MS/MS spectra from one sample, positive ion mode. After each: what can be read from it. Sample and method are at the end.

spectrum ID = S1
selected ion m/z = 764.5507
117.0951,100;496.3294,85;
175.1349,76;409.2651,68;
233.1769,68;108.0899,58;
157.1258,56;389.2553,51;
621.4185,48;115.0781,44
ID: Unknown. Retention time: 9.6 min.

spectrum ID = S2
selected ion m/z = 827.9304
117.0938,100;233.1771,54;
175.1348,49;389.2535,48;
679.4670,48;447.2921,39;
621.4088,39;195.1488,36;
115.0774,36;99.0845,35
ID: Fragments with one fitting formula: 115.0774 C6H11O2+. Retention time: 9.7 min.

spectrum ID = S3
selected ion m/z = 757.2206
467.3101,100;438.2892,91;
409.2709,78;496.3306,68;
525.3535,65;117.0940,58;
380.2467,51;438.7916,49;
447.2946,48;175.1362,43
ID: Unassigned. Retention time: 9.8 min.

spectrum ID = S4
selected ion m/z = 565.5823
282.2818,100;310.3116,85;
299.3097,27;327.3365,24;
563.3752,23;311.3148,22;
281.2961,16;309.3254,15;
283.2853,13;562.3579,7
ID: Ranked ion formulas (unconfirmed): C35H73N4O+ (70% of fragment height). Retention time: 9.9 min.

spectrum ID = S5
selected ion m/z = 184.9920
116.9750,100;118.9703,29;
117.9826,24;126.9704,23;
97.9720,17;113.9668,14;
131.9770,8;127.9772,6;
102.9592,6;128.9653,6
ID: Likely inorganic or metal-containing ion. Retention time: 12.3 min.

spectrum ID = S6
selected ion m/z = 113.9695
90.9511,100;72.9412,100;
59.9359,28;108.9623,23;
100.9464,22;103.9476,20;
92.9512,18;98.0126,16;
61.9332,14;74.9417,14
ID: Likely inorganic or metal-containing ion. Retention time: 12.4 min.

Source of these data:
Instrument: impact
Run type: blank
Method: LC-MS C18 positive ESI, maXis Impact
